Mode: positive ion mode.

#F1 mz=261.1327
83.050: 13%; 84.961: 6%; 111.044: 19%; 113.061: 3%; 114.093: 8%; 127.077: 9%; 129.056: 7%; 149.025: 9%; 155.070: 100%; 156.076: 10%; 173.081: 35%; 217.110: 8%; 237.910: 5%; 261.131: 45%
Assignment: Likely magnesium adduct ion: MgC12H19N3O2+. It comes off at 101 s.

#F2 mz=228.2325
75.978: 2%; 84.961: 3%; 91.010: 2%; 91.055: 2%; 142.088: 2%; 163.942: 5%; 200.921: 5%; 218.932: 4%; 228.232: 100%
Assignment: Likely inorganic or metal-containing ion. It comes off at 104 s.

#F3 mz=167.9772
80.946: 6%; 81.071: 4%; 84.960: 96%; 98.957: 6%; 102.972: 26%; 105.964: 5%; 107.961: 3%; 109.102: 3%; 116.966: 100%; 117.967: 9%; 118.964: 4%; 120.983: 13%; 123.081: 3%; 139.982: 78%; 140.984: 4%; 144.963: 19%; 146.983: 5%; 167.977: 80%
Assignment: Likely inorganic or metal-containing ion. It comes off at 112 s.

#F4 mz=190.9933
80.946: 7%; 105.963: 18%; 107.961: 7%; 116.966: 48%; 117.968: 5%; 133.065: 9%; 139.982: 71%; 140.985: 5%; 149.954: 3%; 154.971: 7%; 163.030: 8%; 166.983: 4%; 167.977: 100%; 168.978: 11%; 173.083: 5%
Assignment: Likely inorganic or metal-containing ion. It comes off at 114 s.

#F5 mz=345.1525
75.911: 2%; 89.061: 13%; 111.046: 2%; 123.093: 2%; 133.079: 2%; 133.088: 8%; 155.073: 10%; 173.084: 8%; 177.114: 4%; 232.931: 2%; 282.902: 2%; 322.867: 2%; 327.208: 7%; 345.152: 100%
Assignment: Ion formula probably C14H26NaO8+. This ion alone may not settle the call. It comes off at 115 s.

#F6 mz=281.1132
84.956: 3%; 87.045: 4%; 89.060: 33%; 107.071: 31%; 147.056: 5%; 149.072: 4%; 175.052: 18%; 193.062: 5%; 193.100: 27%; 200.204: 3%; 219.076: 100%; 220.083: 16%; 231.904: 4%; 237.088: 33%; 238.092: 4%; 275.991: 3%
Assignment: Small ions: 107.071 C4H11O3+, 89.060 C4H9O2+. Possible markers: 89.060 (polyethylene glycol unit). It comes off at 116 s.

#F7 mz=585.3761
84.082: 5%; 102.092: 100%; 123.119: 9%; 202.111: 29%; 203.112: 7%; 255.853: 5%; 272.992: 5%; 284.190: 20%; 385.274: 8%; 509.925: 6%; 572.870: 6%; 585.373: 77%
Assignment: Ion formula probably C30H53N2O9+. It comes off at 118 s.
Assigned peaks: 84.082 C5H10N+ | 102.092 C5H12NO+ | 123.119 C9H15+ | 385.274 C20H37N2O5+ | 585.373 C30H53N2O9+ (precursor)
Structure candidates for C30H52N2O9 [M+H]+, most likely first: CC1(C)CC(OC(=O)CCC(=O)OC2CC(C)(C)N(CCOC(=O)CCC(=O)O)C(C)(C)C2)CC(C)(C)N1CCO (in silico): 10% | none of these: 90%

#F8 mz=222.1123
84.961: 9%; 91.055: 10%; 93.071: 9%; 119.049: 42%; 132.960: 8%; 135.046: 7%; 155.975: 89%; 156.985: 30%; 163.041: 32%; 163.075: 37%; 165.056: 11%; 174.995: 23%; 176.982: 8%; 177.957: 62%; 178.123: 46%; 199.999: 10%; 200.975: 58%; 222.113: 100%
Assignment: Ion formula C12H16NO3+; adduct and structure open. Much of the strong signal is not assigned to this ion. It comes off at 118 s.

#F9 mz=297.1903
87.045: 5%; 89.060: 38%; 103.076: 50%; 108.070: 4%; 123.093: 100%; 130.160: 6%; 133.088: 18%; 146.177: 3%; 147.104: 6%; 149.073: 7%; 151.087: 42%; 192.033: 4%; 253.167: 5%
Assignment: Ion formula probably C13H29O7+. Much of the strong signal is not assigned to this ion. It comes off at 123 s.

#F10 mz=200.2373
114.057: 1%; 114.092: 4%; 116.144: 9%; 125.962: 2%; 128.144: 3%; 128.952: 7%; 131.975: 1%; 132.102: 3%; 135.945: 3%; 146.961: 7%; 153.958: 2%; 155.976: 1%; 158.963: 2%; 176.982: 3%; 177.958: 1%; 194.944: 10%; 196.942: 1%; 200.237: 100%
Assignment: Ion formula probably C13H30N+. This scan alone may not settle the call. It comes off at 124 s.

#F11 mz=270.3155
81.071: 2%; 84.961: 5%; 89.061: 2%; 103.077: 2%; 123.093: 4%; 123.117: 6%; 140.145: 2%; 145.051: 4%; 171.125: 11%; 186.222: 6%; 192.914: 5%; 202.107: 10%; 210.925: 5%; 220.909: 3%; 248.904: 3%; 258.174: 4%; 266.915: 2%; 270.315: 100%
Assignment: Ion formula probably C18H40N+. This scan alone may not settle the call. It comes off at 126 s.

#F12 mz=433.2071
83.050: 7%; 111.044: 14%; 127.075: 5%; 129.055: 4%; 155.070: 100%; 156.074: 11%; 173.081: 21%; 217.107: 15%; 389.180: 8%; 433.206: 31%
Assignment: Tentatively 1,4,7,14,17,20-hexaoxacyclohexacosane-8,13,21,26-tetrone, O=C1CCCCC(=O)OCCOCCOC(=O)CCCCC(=O)OCCOCCO1 (C20H32O10, [M+H]+). It comes off at 128 s.
Assigned peaks: 83.050 C5H7O+ | 111.044 C6H7O2+ | 127.075 C7H11O2+ | 129.055 C6H9O3+ | 155.070 C8H11O3+ | 173.081 C8H13O4+ | 217.107 C10H17O5+ | 389.180 C18H29O9+ (C2H4O lost) | 433.206 C20H33O10+ (precursor)
Structure candidates for C20H32O10 [M+H]+, most likely first: 1,4,7,14,17,20-hexaoxacyclohexacosane-8,13,21,26-tetrone, O=C1CCCCC(=O)OCCOCCOC(=O)CCCCC(=O)OCCOCCO1: 67% | none of these: 33%

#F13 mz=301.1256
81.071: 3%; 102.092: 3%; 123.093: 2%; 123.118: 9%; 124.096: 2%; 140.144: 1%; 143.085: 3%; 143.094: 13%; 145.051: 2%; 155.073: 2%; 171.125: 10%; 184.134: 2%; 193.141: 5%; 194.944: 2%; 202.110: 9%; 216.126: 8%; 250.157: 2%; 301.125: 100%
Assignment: Ion formula C12H22NaO7+; adduct and structure open. This ion alone may not settle the call. It comes off at 129 s.

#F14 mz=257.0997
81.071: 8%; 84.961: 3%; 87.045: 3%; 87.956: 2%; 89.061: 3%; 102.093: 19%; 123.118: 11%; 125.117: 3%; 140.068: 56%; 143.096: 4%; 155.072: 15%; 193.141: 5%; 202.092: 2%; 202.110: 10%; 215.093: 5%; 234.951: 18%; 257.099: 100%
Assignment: Ion formula probably C10H18NaO6+. This ion alone may not settle the call. It comes off at 133 s.

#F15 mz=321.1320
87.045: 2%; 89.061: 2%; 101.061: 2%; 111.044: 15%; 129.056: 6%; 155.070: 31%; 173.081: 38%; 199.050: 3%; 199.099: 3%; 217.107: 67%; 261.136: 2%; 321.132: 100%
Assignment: Ion formula probably C12H26KO7+. This ion alone may not settle the call. It comes off at 134 s.
Assigned peaks: 111.044 C6H7O2+ | 129.056 C6H9O3+ | 155.070 C8H11O3+ | 173.081 C8H13O4+ | 199.099 C10H15O4+ | 217.107 C10H17O5+ | 321.132 C12H26KO7+ (precursor)

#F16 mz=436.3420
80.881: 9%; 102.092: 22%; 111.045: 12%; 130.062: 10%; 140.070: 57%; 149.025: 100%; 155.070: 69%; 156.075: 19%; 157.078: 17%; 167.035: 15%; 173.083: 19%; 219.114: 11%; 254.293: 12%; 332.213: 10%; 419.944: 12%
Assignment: Ion formula probably C26H46NO4+. This scan alone may not settle the call. It comes off at 135 s.
Assigned peaks: 102.092 C5H12NO+ | 111.045 C6H7O2+ | 149.025 C8H5O3+ | 155.070 C8H11O3+ | 167.035 C8H7O4+ | 173.083 C8H13O4+

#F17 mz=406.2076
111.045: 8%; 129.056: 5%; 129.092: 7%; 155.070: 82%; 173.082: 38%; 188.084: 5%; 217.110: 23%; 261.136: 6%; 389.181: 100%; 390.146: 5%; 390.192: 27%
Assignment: Tentatively 1,4,7,14,17-pentaoxacyclotricosane-8,13,18,23-tetrone, O=C1CCCCC(=O)OCCOC(=O)CCCCC(=O)OCCOCCO1 or a related isomer (C18H28O9, [M+NH4]+). It comes off at 135 s.
Assigned peaks: 111.045 C6H7O2+ | 129.056 C6H9O3+ | 129.092 C7H13O2+ | 155.070 C8H11O3+ | 173.082 C8H13O4+ | 217.110 C10H17O5+ | 261.136 C12H21O6+ | 389.181 C18H29O9+ (NH3 lost)
Structure candidates for C18H28O9 [M+NH4]+, most likely first: 1,4,7,14,17-pentaoxacyclotricosane-8,13,18,23-tetrone, O=C1CCCCC(=O)OCCOC(=O)CCCCC(=O)OCCOCCO1: 38% | none of these: 62%

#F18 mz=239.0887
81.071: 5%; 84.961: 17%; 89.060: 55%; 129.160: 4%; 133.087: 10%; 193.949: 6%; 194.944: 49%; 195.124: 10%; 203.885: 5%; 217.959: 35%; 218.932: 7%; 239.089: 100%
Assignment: Ion formula C10H16NaO5+; adduct and structure open. This ion alone may not settle the call. It comes off at 137 s.

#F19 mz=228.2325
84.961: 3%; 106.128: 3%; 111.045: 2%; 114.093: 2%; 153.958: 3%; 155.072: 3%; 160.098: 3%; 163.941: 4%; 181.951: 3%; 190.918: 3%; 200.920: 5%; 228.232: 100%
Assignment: Ion formula probably C14H30NO+. This scan alone may not settle the call. It comes off at 137 s.

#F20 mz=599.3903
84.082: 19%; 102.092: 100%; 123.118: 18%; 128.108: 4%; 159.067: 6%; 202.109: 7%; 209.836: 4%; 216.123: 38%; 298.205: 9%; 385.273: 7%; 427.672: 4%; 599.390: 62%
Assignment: Small ions: 123.118 C9H15+, 84.082 C5H10N+. Possible markers: 84.082 (lysine or pipecolate immonium). It comes off at 139 s.

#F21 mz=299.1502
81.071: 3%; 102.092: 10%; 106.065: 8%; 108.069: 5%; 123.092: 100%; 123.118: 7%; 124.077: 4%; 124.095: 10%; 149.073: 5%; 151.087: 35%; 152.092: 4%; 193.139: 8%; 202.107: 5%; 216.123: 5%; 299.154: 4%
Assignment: Small ions: 123.118 C9H15+, 106.065 C7H8N+. It comes off at 143 s.

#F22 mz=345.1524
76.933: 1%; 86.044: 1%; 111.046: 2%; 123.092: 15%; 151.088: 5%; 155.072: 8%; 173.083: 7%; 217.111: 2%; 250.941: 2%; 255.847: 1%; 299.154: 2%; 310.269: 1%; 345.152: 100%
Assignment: Ion formula probably C14H26NaO8+. This scan alone may not settle the call. It comes off at 144 s.

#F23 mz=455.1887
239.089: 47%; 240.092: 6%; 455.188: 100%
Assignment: Ion formula probably C20H32NaO10+. This ion alone may not settle the call. It comes off at 145 s.

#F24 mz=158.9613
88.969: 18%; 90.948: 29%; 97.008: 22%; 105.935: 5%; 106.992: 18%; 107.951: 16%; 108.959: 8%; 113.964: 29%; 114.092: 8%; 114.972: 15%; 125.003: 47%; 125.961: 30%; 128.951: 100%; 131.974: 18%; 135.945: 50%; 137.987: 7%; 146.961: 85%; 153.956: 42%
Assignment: Likely inorganic or metal-containing ion. It comes off at 145 s.

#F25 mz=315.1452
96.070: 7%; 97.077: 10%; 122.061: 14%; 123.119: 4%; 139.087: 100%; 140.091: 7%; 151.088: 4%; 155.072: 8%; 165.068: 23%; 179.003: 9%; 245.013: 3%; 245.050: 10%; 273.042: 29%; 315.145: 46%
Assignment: Small ions: 97.077 C5H9N2+. Formula candidates: C16H19N4O3+ (59% of fragment height). It comes off at 147 s.

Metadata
Organism or sample type: Homo sapiens
MS platform: Q Exactive
Preparation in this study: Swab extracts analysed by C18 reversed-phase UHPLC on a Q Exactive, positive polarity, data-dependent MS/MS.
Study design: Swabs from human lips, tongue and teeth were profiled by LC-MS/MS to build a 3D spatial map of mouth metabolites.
Method: C18 RP-UHPLC, Q Exactive, positive mode
Material: mouth swab
Data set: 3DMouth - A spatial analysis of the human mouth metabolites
Keywords: Human, Swab, Mouth, Teeth
